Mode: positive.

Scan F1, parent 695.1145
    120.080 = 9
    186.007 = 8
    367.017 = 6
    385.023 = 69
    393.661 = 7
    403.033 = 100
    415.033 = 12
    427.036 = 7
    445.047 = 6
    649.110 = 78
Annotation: Precursor loses CH2O2 to 649.110. Fragments with one fitting formula: 120.080 C8H10N+. Ranked ion formulas (unconfirmed): C35H23N2O14+ (95% of fragment height). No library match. RT = 131 s

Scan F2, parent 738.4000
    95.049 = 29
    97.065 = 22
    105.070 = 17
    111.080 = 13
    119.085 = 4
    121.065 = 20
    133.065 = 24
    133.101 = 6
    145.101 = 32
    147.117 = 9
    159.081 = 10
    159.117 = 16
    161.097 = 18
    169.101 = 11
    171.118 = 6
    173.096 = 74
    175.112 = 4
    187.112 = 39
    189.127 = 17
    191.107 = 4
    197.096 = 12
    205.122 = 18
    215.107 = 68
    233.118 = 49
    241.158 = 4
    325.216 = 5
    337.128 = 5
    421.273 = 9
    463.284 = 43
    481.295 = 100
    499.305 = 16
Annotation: Fragments with one fitting formula: 171.118 C13H15+, 169.101 C13H13+, 159.117 C12H15+, 147.117 C11H15+, 145.101 C11H13+, 133.101 C10H13+, 121.065 C8H9O+, 111.080 C7H11O+, 105.070 C8H9+, 97.065 C6H9O+, 95.049 C6H7O+. Ranked ion formulas (unconfirmed): C45H56NO8+ (100% of fragment height). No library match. RT = 223 s

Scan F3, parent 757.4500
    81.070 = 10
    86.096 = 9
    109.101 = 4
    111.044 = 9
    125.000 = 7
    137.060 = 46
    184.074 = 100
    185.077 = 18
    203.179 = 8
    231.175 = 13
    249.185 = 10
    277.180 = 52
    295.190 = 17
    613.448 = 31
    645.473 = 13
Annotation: Fragments with one fitting formula: 111.044 C6H7O2+, 86.096 C5H12N+, 81.070 C6H9+. Formula: undetermined. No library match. RT = 314 s

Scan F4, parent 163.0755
    105.034 = 100 C7H5O+ loss of C3H6O
    163.076 = 31 C10H11O2+ (precursor)
Annotation: Ion C10H11O2+, likely [M+H]+ of C10H10O2; structure open. RT = 318 s.
Ranked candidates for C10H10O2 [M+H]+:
Allyl benzoate, C=CCOC(=O)c1ccccc1, p=17%
Benzoylacetone, CC(=O)CC(=O)c1ccccc1, p=9%
not listed, p=74%

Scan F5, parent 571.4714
    79.054 = 26 C6H7+
    80.890 = 2
    81.070 = 37 C6H9+
    83.086 = 44 C6H11+
    85.101 = 2 C6H13+
    85.959 = 2
    91.054 = 18 C7H7+
    93.070 = 42 C7H9+
    95.085 = 31 C7H11+
    97.101 = 35 C7H13+
    105.070 = 12 C8H9+
    107.086 = 21 C8H11+
    109.101 = 17 C8H13+
    111.117 = 12 C8H15+
    117.070 = 3 C9H9+
    119.086 = 11 C9H11+
    121.101 = 25 C9H13+
    123.117 = 3 C9H15+
    131.086 = 12 C10H11+
    133.101 = 9 C10H13+
    135.117 = 12 C10H15+
    145.101 = 8 C11H13+
    147.116 = 4 C11H15+
    149.133 = 2 C11H17+
    159.117 = 3 C12H15+
    161.133 = 5 C12H17+
    167.033 = 2 C8H7O4+
    173.133 = 4 C13H17+
    175.148 = 3 C13H19+
    243.097 = 2
    261.221 = 2 C18H29O+
    308.150 = 12
    447.348 = 5 C28H47O4+
    463.920 = 2
    534.013 = 2
    571.473 = 100 C37H63O4+ (precursor)
Annotation: Ion formula probably C37H63O4+. RT = 328 s

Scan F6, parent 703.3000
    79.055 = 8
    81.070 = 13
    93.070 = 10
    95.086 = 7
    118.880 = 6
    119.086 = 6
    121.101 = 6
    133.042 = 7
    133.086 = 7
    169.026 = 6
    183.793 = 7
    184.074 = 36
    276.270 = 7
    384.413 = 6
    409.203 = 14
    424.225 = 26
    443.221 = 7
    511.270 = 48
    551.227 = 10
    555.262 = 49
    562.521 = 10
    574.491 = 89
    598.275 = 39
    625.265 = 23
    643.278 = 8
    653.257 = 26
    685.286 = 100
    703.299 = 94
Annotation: Fragments with one fitting formula: 133.086 C6H13O3+, 121.101 C9H13+, 119.086 C9H11+, 95.086 C7H11+, 93.070 C7H9+, 81.070 C6H9+, 79.055 C6H7+. Formula: undetermined. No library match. RT = 329 s

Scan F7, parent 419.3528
    95.085 = 7 C7H11+
    109.065 = 9 C7H9O+
    125.060 = 33 C7H9O2+
    145.102 = 6 C11H13+
    153.055 = 100 C8H9O3+
    162.988 = 5
    237.733 = 5
    337.754 = 5
    370.756 = 6
    419.351 = 43 C27H47O3+ (precursor)
Annotation: Ion formula probably C27H47O3+. RT = 350 s.
Ranked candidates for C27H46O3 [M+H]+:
methyl 4-nonadecoxybenzoate, CCCCCCCCCCCCCCCCCCCOc1ccc(C(=O)OC)cc1, p=9%
7alpha,25-dihydroxycholesterol, CC(CCCC(C)(C)O)C1CCC2C3C(O)C=C4CC(O)CCC4(C)C3CCC12C, p=3%
not listed, p=88%

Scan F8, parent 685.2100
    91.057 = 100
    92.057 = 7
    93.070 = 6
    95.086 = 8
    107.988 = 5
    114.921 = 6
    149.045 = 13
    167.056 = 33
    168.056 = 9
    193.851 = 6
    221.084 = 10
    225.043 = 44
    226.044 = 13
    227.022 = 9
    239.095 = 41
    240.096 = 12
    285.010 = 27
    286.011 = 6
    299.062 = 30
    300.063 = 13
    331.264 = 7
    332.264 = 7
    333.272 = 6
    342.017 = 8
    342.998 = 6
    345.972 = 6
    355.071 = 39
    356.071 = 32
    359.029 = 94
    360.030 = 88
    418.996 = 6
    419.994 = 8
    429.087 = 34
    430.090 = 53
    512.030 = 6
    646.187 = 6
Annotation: Fragments with one fitting formula: 168.056 C10H6N3+, 95.086 C7H11+, 93.070 C7H9+. Formula: undetermined. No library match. RT = 377 s

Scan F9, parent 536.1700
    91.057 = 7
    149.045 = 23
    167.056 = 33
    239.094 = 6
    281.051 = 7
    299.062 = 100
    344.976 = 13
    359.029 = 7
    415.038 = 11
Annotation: Likely siloxane background ion. RT = 403 s

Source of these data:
Source: Cucumis melo
Instrument: q-exactive
Treatment: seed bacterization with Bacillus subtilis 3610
Time: 45 days plant
Material: leaf
Project: Bacterized plants 2 - control and 3610
